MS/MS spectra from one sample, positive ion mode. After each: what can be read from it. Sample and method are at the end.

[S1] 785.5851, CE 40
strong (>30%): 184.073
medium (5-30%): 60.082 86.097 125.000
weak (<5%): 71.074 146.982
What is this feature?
The ion is C42H84NNaO8P+. Class: Glycerophospholipids. The selected precursor is its M+1 isotope peak. Confidence 0.93. The spectrum may be mixed. Observed at 684 s.

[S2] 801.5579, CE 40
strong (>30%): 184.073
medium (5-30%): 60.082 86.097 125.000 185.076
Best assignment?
Small ions: 86.097 C5H12N+, 60.082 C3H10N+. No formula scored well. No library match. The spectrum may be mixed. Observed at 679 s.

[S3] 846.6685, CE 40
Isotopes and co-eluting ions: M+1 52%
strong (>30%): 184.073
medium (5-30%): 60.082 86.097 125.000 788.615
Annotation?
Small ions: 86.097 C5H12N+, 60.082 C3H10N+. No formula scored well. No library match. Observed at 706 s.

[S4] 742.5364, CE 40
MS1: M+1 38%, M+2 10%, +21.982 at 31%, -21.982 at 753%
strong (>30%): 120.966 164.008 [C2H8NNaO4P+] 184.073
medium (5-30%): 57.071 [C4H9+] 60.082 [C3H10N+] 86.097 [C5H12N+] 125.000 579.536 601.516 [C37H70NaO4+] 742.530 [C39H78NNaO8P+ (precursor)]
What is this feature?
Best ion formula, uncertain: C39H78NNaO8P+. This ion alone may not settle the call. Confidence 0.75. Observed at 734 s.

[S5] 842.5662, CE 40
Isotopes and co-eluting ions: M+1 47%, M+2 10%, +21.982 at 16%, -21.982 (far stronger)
strong (>30%): 91.055 [C7H7+] 120.966 164.007 701.545 799.530 [C45H77NaO8P+ loss of C2H5N] 842.555
medium (5-30%): 67.055 [C5H7+] 79.055 [C6H7+] 81.071 [C6H9+] 84.081 [C5H10N+]
Identity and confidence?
Probably PE 42:6, C47H82NO8P, as [M+Na]+. Confidence 0.80. Observed at 719 s.

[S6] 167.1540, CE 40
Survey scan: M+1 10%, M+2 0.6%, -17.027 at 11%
strong (>30%): 167.154 [C10H19N2+ (precursor)]
medium (5-30%): 84.960 125.071 139.123 [C8H15N2+ loss of C2H4]
weak (<5%): 70.066 [C4H8N+ loss of C6H11N] 98.060 98.097 [C6H12N+ loss of C4H7N] 125.107 [C7H13N2+ loss of C3H6] 126.128 [C8H16N+ loss of C2H3N] 138.115
Annotation?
The ion is C10H19N2+. Confidence 0.99. Observed at 694 s.

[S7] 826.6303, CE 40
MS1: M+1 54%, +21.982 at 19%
strong (>30%): 86.097 [C5H12N+] 184.073 [C5H15NO4P+]
medium (5-30%): 125.000 [C2H6O4P+] 767.496
weak (<5%): 60.082 [C3H10N+] 71.074
Annotation?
Best ion formula, uncertain: C47H89NO8P+. Class: Glycerophospholipids. Confidence 0.87. Observed at 706 s.

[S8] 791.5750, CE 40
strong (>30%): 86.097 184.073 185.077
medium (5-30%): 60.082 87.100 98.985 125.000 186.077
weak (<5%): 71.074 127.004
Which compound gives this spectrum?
Probably PC O-38:7, C46H80NO7P, as [M+H]+. The selected precursor is its M+1 isotope peak. Confidence 0.88. The spectrum may be mixed. Observed at 705 s.

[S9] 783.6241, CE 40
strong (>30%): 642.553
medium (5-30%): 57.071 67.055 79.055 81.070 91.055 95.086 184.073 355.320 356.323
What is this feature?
Tentatively the lipid SM 38:1;O2 (C43H87N2O6P, [M+Na]+). The selected precursor is its M+2 isotope peak. Confidence 0.57. The spectrum may be mixed. Observed at 673 s.

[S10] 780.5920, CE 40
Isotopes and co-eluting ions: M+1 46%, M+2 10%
strong (>30%): 57.071 [C4H9+] 71.086 [C5H11+] 85.102 [C6H13+] 639.570 [C43H75O3+]
medium (5-30%): 57.034 [C3H5O+] 67.055 [C5H7+] 81.070 [C6H9+] 91.055 [C7H7+]
weak (<5%): 79.055 [C6H7+] 99.117 [C7H15+]
What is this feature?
Best ion formula, uncertain: C45H83NO7P+. Class: Glycerophospholipids. Confidence 0.84. Observed at 711 s.

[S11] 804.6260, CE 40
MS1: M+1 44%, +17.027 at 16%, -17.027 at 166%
strong (>30%): 184.073 [C5H15NO4P+]
medium (5-30%): 60.082 [C3H10N+] 86.097 [C5H12N+] 125.000 [C2H6O4P+] 164.007 387.288 [C25H39O3+]
weak (<5%): 67.055 [C5H7+] 71.074 120.966 663.533
Identity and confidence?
Best ion formula, uncertain: C48H87NO6P+. This ion alone may not settle the call. Confidence 0.79. Observed at 678 s.

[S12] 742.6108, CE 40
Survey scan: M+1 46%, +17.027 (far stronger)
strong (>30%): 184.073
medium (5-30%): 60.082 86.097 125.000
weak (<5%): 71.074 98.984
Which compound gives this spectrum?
Candidate ion formulas, none certain: C43H85NO6P+ (score 0.88, explains 93%). Assuming C43H85NO6P+: peaks explained: 184.073 C5H15NO4P+, 125.000 C2H6O4P+, 98.984 H4O4P+, 86.097 C5H12N+, 60.082 C3H10N+. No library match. Observed at 703 s.

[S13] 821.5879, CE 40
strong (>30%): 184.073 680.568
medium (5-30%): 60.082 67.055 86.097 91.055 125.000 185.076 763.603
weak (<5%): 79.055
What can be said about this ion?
The ion is C47H83NO8P+. Class: Glycerophospholipids. The selected precursor is its M+1 isotope peak. Confidence 0.94. The spectrum may be mixed. Observed at 692 s.

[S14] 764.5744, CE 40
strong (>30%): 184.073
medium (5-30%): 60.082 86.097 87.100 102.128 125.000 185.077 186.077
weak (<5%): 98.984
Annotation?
Small ions: 102.128 C6H16N+, 86.097 C5H12N+, 60.082 C3H10N+. No formula scored well. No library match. The spectrum may be mixed. Observed at 697 s.

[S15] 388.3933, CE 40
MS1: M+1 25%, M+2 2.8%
strong (>30%): 58.066 [C3H8N+] 91.055 [C7H7+] 119.085 [C9H11+] 388.393 [C27H50N+ (precursor)]
medium (5-30%): 60.081 [C3H10N+] 88.112 [C5H14N+] 89.060 133.086 296.330 371.224
What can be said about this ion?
[M]+ of C27H50N; probably N-Benzyldimethylstearyl ammonium, CCCCCCCCCCCCCCCCCC[N+](C)(C)Cc1ccccc1 or a near isomer. Class: Benzene and substituted derivatives. Confidence 0.80. Observed at 730 s.
Structure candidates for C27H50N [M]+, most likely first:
N-Benzyldimethylstearyl ammonium, CCCCCCCCCCCCCCCCCC[N+](C)(C)Cc1ccccc1: 0.80
hexadecyl-dimethyl-(1-phenylpropan-2-yl)azanium, CCCCCCCCCCCCCCCC[N+](C)(C)C(C)Cc1ccccc1: 0.12
not listed: 0.08

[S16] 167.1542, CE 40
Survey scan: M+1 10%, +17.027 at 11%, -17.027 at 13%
strong (>30%): 167.154 [C10H19N2+ (precursor)]
medium (5-30%): 84.960 125.071 139.123 [C8H15N2+ loss of C2H4]
weak (<5%): 98.060 98.097 [C6H12N+ loss of C4H7N] 122.096 [C8H12N+ loss of C2H7N] 125.108 [C7H13N2+ loss of C3H6] 126.128 [C8H16N+ loss of C2H3N] 138.115
What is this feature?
The ion is C10H19N2+. Confidence 0.99. Observed at 725 s.

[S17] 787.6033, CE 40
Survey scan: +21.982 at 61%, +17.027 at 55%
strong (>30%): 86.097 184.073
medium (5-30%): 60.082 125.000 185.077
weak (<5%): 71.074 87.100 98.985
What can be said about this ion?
The ion is C44H85NO8P+. Class: Glycerophospholipids. The selected precursor is its M+1 isotope peak. Confidence 0.94. Observed at 686 s.

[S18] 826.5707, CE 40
strong (>30%): 86.097 [C5H12N+] 184.073
medium (5-30%): 60.082 [C3H10N+] 71.074 125.000 162.955 [C2H5KO4P+] 767.496
weak (<5%): 826.572 [C44H86KNO8P+ (precursor)]
What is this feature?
Probably PC 36:1, C44H86NO8P, as [M+K]+. This ion alone may not settle the call. Confidence 0.80. The spectrum may be mixed. Observed at 713 s.

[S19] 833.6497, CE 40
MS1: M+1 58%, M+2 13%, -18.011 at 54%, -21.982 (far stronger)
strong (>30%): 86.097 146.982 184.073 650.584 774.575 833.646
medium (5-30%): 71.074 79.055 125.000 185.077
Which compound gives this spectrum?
Small ions: 86.097 C5H12N+, 79.055 C6H7+. No formula scored well. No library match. Observed at 699 s.

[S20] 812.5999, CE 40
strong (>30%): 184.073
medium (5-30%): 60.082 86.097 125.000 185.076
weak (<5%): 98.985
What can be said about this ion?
Small ions: 86.097 C5H12N+, 60.082 C3H10N+. No formula scored well. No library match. The spectrum may be mixed. Observed at 706 s.

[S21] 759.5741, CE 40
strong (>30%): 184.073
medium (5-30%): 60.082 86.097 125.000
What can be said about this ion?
Small ions: 86.097 C5H12N+, 60.082 C3H10N+. No formula scored well. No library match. The spectrum may be mixed. Observed at 703 s.

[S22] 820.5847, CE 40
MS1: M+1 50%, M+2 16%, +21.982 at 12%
strong (>30%): 679.565
medium (5-30%): 57.071 [C4H9+] 67.055 [C5H7+] 79.055 [C6H7+] 81.070 [C6H9+] 91.055 [C7H7+] 93.070 [C7H9+] 95.086 [C7H11+] 105.070 [C8H9+] 184.073 [C5H15NO4P+]
Identity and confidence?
The ion is C47H83NO8P+. Class: Glycerophospholipids. Confidence 0.99. Observed at 726 s.

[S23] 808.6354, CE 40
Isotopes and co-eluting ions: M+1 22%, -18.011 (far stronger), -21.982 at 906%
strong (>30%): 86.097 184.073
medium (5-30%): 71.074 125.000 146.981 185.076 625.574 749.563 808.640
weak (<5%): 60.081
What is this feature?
Best ion formula, uncertain: C45H89N2NaO6P+. The selected precursor is its M+1 isotope peak. Confidence 0.74. Observed at 711 s.

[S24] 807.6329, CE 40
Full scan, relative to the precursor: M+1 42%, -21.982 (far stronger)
strong (>30%): 86.097 [C5H12N+] 184.073
medium (5-30%): 60.082 [C3H10N+] 71.074 125.000 146.981 185.077 624.569 [C40H75NNaO2+] 748.560 [C42H80NNaO6P+ loss of C3H9N] 807.636 [C45H89N2NaO6P+ (precursor)]
Annotation?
Best ion formula, uncertain: C45H89N2NaO6P+. Confidence 0.77. Observed at 702 s.

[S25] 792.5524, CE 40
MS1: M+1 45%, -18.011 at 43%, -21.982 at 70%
strong (>30%): 184.073 [C5H15NO4P+]
medium (5-30%): 60.081 [C3H10N+] 67.055 [C5H7+] 86.097 [C5H12N+] 91.055 [C7H7+] 125.000 [C2H6O4P+] 651.534
weak (<5%): 57.071 [C4H9+] 79.055 [C6H7+] 105.070 [C8H9+]
Identity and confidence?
Best ion formula, uncertain: C45H79NO8P+. Class: Glycerophospholipids. Confidence 0.85. Observed at 687 s.

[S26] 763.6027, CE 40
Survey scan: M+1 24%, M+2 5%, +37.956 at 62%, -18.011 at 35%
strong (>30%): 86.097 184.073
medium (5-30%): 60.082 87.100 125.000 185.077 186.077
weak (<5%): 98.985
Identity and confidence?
Probably PC 34:0, C42H84NO8P, as [M+H]+. The selected precursor is its M+1 isotope peak. Confidence 0.89. Observed at 673 s.

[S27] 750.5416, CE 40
strong (>30%): 88.113 [C5H14N+]
medium (5-30%): 120.966 164.008
weak (<5%): 750.542 [C41H78NNaO7P+ (precursor)]
What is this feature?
Probably PE O-36:3, C41H78NO7P, as [M+Na]+. Confidence 0.78. The spectrum may be mixed. Observed at 695 s.

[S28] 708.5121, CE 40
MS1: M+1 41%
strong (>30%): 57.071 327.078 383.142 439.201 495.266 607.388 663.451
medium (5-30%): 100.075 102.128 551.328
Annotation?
Small ions: 102.128 C6H16N+, 57.071 C4H9+. No formula scored well. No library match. Observed at 689 s.

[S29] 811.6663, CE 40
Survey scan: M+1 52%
strong (>30%): 86.097 [C5H12N+] 184.073 [C5H15NO4P+]
medium (5-30%): 60.082 [C3H10N+] 125.000 [C2H6O4P+]
Identity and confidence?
Probably SM 42:3;O2, C47H91N2O6P, as [M+H]+. Confidence 0.78. Observed at 708 s.

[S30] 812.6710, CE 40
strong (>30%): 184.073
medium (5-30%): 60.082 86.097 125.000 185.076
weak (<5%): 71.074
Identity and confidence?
Probably SM 42:3;O2, C47H91N2O6P, as [M+H]+. The selected precursor is its M+1 isotope peak. Confidence 0.72. The spectrum may be mixed. Observed at 693 s.

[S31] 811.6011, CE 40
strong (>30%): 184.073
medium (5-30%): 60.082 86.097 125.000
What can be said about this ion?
Small ions: 86.097 C5H12N+, 60.082 C3H10N+. No formula scored well. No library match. The spectrum may be mixed. Observed at 702 s.

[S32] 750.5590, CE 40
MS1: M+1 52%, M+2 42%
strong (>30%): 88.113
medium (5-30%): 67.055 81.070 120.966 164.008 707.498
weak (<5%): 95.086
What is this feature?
Small ions: 88.113 C5H14N+, 81.070 C6H9+, 67.055 C5H7+. No formula scored well. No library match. Observed at 701 s.

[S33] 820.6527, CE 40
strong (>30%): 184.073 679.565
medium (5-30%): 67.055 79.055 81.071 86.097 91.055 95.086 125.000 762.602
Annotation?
Small ions: 95.086 C7H11+, 91.055 C7H7+, 86.097 C5H12N+, 81.071 C6H9+, 79.055 C6H7+, 67.055 C5H7+. No formula scored well. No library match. The spectrum may be mixed. Observed at 697 s.

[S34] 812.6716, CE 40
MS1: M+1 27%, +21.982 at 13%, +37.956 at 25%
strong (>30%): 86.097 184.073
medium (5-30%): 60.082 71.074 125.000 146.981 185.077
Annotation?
Probably SM 42:3;O2, C47H91N2O6P, as [M+H]+. The selected precursor is its M+1 isotope peak. Confidence 0.72. Observed at 724 s.

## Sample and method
Species: Mus musculus
Acquired on: Thermo Q Exactive Plus Orbitrap
Genotype: Fgf21 floxed control (wild type)
Treatment: sham surgery (control)
Time: 3 days post-surgery
Material: heart
Method: positive ion mode, reversed phase C18
Run details: timepoint: 3 Days
Dataset: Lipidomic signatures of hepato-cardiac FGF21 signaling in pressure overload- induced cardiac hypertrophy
